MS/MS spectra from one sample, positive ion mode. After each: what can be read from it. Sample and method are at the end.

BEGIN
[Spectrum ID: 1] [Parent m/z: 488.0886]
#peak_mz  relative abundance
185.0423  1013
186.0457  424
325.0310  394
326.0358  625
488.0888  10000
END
[M+Na]+ of C21H20O12; a weak lead is Isoquercitroside, O=c1c(OC2OC(C(O)CO)C(O)C2O)c(-c2ccc(O)c(O)c2)oc2cc(O)cc(O)c12 or something close to it. What was isolated is the M+1 isotope of that ion. RT 4.5 min.

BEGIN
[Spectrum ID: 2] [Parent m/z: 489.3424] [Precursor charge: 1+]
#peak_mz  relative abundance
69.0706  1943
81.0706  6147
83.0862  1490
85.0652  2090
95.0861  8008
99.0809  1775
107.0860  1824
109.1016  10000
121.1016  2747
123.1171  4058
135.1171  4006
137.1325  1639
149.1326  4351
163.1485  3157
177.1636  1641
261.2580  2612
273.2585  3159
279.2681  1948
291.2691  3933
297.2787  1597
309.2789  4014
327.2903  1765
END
Likely formula C26H48O8 ([M+H]+, ion C26H49O8+). RT 4.5 min.
Assigned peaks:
  69.0706 = C5H9+
  81.0706 = C6H9+
  83.0862 = C6H11+
  85.0652 = C5H9O+
  95.0861 = C7H11+
  99.0809 = C6H11O+
  107.0860 = C8H11+
  109.1016 = C8H13+
  121.1016 = C9H13+
  123.1171 = C9H15+
  135.1171 = C10H15+
  137.1325 = C10H17+
  149.1326 = C11H17+
  163.1485 = C12H19+
  177.1636 = C13H21+
  261.2580 = C19H33+
  279.2681 = C19H35O+
  291.2691 = C20H35O+ loss of C6H14O7
  297.2787 = C19H37O2+ loss of C7H12O6
  309.2789 = C20H37O2+ loss of C6H12O6
  327.2903 = C20H39O3+ loss of C6H10O5

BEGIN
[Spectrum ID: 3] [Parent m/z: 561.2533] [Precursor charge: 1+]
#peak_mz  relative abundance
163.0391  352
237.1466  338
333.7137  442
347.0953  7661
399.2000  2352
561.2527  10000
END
Tentative composition C24H42NaO13+. RT 4.9 min.
Assigned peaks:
  163.0391 = C9H7O3+
  237.1466 = C12H22NaO3+
  347.0953 = C12H20NaO10+
  399.2000 = C18H32NaO8+ loss of C6H10O5
  561.2527 = C24H42NaO13+ (precursor)

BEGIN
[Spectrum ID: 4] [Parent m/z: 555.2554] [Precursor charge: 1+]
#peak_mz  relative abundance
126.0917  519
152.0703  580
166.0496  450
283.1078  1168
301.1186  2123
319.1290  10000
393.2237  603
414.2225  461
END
Likely formula C26H38N2O11 ([M+H]+, ion C26H39N2O11+). RT 4.9 min.
Assigned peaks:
  126.0917 = C7H12NO+
  152.0703 = C8H10NO2+
  166.0496 = C8H8NO3+
  283.1078 = C16H15N2O3+
  301.1186 = C16H17N2O4+
  319.1290 = C16H19N2O5+
  393.2237 = C17H33N2O8+ loss of C9H6O3

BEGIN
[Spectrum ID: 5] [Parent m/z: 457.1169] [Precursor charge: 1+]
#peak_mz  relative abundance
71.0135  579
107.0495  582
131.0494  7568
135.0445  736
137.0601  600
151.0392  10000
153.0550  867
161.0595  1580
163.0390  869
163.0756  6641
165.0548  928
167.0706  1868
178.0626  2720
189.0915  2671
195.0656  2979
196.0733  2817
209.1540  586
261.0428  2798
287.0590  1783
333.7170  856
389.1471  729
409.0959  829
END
Likely formula C20H24O10S ([M+H]+, ion C20H25O10S+). RT 5.0 min.
Assigned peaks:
  71.0135 = C3H3O2+
  107.0495 = C7H7O+
  131.0494 = C9H7O+
  135.0445 = C8H7O2+
  137.0601 = C8H9O2+
  151.0392 = C8H7O3+
  153.0550 = C8H9O3+
  161.0595 = C10H9O2+
  163.0390 = C9H7O3+
  163.0756 = C10H11O2+
  165.0548 = C9H9O3+
  167.0706 = C9H11O3+
  178.0626 = C10H10O3+•
  189.0915 = C12H13O2+
  195.0656 = C10H11O4+
  196.0733 = C10H12O4+•
  209.1540 = C13H21O2+
  261.0428 = C10H13O6S+ loss of C10H12O4
  287.0590 = C12H15O6S+ loss of C8H10O4
  409.0959 = C19H21O8S+ loss of CH4O2
Candidates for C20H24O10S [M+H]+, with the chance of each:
  COc1cc(C(=O)C(CO)Oc2ccc(CCCOS(=O)(=O)O)cc2OC)ccc1O (in silico) (20%)
  none of these (80%)

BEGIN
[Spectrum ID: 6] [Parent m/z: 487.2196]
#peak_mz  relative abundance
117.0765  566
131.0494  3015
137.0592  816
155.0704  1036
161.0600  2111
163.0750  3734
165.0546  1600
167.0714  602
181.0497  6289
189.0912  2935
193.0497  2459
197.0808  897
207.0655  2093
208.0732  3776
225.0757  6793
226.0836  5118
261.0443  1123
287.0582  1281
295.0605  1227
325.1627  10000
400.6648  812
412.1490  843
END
Tentative composition C23H35O11+. A better scan would help confirm this. RT 5.0 min.
Assigned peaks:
  131.0494 = C9H7O+
  137.0592 = C8H9O2+
  155.0704 = C8H11O3+
  161.0600 = C10H9O2+
  163.0750 = C10H11O2+
  165.0546 = C9H9O3+
  167.0714 = C9H11O3+
  181.0497 = C9H9O4+
  189.0912 = C12H13O2+
  193.0497 = C10H9O4+
  197.0808 = C10H13O4+
  207.0655 = C11H11O4+
  208.0732 = C11H12O4+•
  225.0757 = C11H13O5+
  226.0836 = C11H14O5+•
  261.0443 = C6H13O11+

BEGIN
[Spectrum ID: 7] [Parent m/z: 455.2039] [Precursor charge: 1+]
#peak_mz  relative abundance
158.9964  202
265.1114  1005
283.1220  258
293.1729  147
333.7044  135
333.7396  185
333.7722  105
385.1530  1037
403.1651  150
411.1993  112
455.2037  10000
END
Tentative composition C24H32NaO7+. A better scan would help confirm this. RT 5.1 min.

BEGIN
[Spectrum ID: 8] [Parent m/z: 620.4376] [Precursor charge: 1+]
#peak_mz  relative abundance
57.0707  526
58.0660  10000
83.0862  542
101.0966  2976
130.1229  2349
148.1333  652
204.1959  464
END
Formula candidates: C32H62NO10+ 0.75. Assuming C32H62NO10+: fragment formulas: 204.1959 C11H26NO2+, 101.0966 C6H13O+, 83.0862 C6H11+, 57.0707 C4H9+. RT 5.1 min.

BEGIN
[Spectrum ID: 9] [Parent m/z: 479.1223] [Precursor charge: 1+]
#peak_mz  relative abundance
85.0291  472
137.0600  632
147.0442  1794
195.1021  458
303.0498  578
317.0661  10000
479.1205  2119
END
Tentative composition C15H27O17+. Possibly formed in the source. Much of the strong signal is not assigned to this ion. RT 5.2 min.

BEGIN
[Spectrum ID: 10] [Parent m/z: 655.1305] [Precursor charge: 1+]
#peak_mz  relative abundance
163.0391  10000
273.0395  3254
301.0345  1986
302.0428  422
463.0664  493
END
Formula candidates: C31H27O16+ 0.87. The first would be C31H26O16 as [M+H]+. Assuming C31H27O16+: main product ions: 463.0664 C24H15O10+, 301.0345 C15H9O7+, 273.0395 C14H9O6+, 163.0391 C9H7O3+. RT 5.2 min.

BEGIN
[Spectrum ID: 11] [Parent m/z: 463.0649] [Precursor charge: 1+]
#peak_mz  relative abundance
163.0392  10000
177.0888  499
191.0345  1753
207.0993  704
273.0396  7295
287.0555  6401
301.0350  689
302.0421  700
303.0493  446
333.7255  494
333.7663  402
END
Formula candidates: C22H16NaO10+ 0.26. RT 5.2 min.

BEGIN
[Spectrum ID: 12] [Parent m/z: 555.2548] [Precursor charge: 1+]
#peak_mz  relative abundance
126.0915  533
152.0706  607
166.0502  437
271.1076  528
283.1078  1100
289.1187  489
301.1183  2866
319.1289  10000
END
Likely formula C26H38N2O11 ([M+H]+, ion C26H39N2O11+). RT 5.3 min.
Assigned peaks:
  126.0915 = C7H12NO+
  152.0706 = C8H10NO2+
  166.0502 = C8H8NO3+
  271.1076 = C15H15N2O3+
  283.1078 = C16H15N2O3+
  289.1187 = C15H17N2O4+
  301.1183 = C16H17N2O4+
  319.1289 = C16H19N2O5+

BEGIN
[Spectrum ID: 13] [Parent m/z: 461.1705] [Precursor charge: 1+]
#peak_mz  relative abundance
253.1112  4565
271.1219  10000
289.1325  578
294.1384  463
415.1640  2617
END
Mass differences fit CH2O2 to 415.1640. Formula candidates: C26H25N2O6+ 0.64; C17H35O10P2+ 0.20; C18H29N4O8S+ 0.14. The first would be C26H24N2O6 as [M+H]+. Assuming C26H25N2O6+: peaks explained: 415.1640 C25H23N2O4+, 289.1325 C19H17N2O+, 271.1219 C19H15N2+. RT 5.4 min.

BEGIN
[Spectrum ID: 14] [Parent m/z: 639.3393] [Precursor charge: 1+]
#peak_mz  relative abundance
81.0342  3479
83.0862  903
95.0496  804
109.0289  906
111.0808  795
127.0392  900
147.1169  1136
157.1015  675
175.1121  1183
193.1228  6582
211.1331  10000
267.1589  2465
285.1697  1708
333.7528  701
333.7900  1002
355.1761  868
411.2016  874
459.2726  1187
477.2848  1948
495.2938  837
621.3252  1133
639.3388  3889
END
Mass differences fit C6H10O5 to 477.2848. Formula candidates: C33H51O12+ 0.70. The first would be C33H50O12 as [M+H]+. Assuming C33H51O12+: assigned ions: 621.3252 C33H49O11+, 495.2938 C27H43O8+, 477.2848 C27H41O7+, 459.2726 C27H39O6+, 411.2016 C21H31O8+, 355.1761 C18H27O7+, 285.1697 C15H25O5+, 267.1589 C15H23O4+, 211.1331 C12H19O3+, 193.1228 C12H17O2+, 175.1121 C12H15O+, 157.1015 C12H13+, 147.1169 C11H15+, 127.0392 C6H7O3+, 111.0808 C7H11O+, 109.0289 C6H5O2+, 95.0496 C6H7O+, 83.0862 C6H11+, 81.0342 C5H5O+. RT 5.5 min.

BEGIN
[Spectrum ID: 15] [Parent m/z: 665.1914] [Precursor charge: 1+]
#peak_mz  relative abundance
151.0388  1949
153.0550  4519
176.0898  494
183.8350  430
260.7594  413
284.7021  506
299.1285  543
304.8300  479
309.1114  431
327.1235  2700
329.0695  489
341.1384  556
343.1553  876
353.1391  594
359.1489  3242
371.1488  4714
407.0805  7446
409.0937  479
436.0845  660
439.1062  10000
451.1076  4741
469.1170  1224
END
Low-mass fragments fit 153.0550 C8H9O3+. Formula candidates: C21H38N4O18P+ 0.15. RT 5.7 min.

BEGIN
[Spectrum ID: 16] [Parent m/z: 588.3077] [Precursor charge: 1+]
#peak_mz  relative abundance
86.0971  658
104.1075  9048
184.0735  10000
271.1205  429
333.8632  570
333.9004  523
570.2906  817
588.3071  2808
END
Low-mass fragments fit 104.1075 C5H14NO+, 86.0971 C5H12N+. Often a marker: 104.1075 (choline); isomers are possible. RT 6.3 min.

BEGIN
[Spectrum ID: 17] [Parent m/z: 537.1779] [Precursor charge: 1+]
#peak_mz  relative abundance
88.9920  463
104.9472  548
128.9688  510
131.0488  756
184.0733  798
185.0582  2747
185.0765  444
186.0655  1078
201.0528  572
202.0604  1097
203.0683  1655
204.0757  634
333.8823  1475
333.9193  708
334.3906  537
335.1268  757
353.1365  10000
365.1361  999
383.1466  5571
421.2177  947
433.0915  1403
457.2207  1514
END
Mass differences fit SO3 to 457.2207. Formula candidates: C25H28F3N4O4S+ 0.25. RT 7.3 min.

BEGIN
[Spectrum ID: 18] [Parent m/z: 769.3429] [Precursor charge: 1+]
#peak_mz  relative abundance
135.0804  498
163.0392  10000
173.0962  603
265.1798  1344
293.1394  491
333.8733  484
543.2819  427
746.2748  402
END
Likely formula C41H52O14 ([M+H]+, ion C41H53O14+). RT 7.3 min.
Assigned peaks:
  135.0804 = C9H11O+
  163.0392 = C9H7O3+
  173.0962 = C12H13O+
  265.1798 = C16H25O3+
  293.1394 = C16H21O5+
  543.2819 = C27H43O11+

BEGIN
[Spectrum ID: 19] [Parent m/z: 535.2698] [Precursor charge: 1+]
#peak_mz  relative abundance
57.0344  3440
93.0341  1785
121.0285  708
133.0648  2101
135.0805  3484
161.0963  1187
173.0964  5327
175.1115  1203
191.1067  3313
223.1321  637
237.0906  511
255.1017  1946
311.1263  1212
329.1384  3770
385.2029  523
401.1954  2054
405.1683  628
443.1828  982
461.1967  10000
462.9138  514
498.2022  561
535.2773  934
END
Tentative composition C32H39O7+. RT 7.3 min.
Assigned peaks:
  57.0344 = C3H5O+
  93.0341 = C6H5O+
  121.0285 = C7H5O2+
  133.0648 = C9H9O+
  135.0805 = C9H11O+
  161.0963 = C11H13O+
  173.0964 = C12H13O+
  175.1115 = C12H15O+
  191.1067 = C12H15O2+
  223.1321 = C13H19O3+
  237.0906 = C16H13O2+
  255.1017 = C16H15O3+
  329.1384 = C19H21O5+
  385.2029 = C23H29O5+ loss of C9H10O2
  401.1954 = C23H29O6+ loss of C9H10O
  405.1683 = C25H25O5+ loss of C7H14O2
  461.1967 = C28H29O6+ loss of C4H10O

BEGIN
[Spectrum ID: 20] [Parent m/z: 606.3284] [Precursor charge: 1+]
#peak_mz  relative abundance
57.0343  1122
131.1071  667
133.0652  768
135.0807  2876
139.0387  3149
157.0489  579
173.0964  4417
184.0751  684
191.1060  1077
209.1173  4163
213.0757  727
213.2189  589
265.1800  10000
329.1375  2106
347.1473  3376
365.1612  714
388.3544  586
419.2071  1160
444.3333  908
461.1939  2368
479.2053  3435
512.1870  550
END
Low-mass fragments fit 135.0807 C9H11O+, 131.1071 C7H15O2+, 57.0343 C3H5O+. RT 7.3 min.

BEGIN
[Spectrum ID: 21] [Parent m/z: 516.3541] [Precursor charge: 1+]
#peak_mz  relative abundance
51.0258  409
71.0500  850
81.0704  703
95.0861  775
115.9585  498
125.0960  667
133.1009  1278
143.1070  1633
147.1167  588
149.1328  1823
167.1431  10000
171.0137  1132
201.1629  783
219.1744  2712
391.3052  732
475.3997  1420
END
Formula candidates: C27H50NO8+ 0.65. Assuming C27H50NO8+: main product ions: 391.3052 C21H43O6+, 219.1744 C15H23O+, 201.1629 C15H21+, 171.0137 C3H7O8+, 167.1431 C11H19O+, 149.1328 C11H17+, 147.1167 C11H15+, 143.1070 C8H15O2+, 133.1009 C10H13+, 125.0960 C8H13O+, 95.0861 C7H11+, 81.0704 C6H9+, 71.0500 C4H7O+. RT 7.4 min.

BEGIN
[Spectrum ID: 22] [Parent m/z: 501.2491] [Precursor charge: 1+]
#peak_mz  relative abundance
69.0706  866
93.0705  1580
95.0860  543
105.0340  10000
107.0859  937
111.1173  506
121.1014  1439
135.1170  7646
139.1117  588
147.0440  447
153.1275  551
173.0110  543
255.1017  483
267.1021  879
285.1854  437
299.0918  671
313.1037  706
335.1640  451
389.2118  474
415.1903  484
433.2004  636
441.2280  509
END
Likely formula C28H36O8 ([M+H]+, ion C28H37O8+). RT 7.6 min.
Assigned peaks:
  69.0706 = C5H9+
  93.0705 = C7H9+
  95.0860 = C7H11+
  105.0340 = C7H5O+
  107.0859 = C8H11+
  111.1173 = C8H15+
  121.1014 = C9H13+
  135.1170 = C10H15+
  139.1117 = C9H15O+
  147.0440 = C9H7O2+
  153.1275 = C10H17O+
  255.1017 = C16H15O3+
  267.1021 = C17H15O3+
  285.1854 = C19H25O2+
  299.0918 = C17H15O5+
  335.1640 = C22H23O3+ loss of C6H14O5
  389.2118 = C26H29O3+ loss of C2H8O5
  415.1903 = C27H27O4+ loss of CH10O4
  433.2004 = C27H29O5+ loss of CH8O3
  441.2280 = C26H33O6+ loss of C2H4O2

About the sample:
Source: Hypericum kalmianum
Acquired on: Orbitrap Fusion
Material: leaf
Setting: botanical garden, adult live plants
Data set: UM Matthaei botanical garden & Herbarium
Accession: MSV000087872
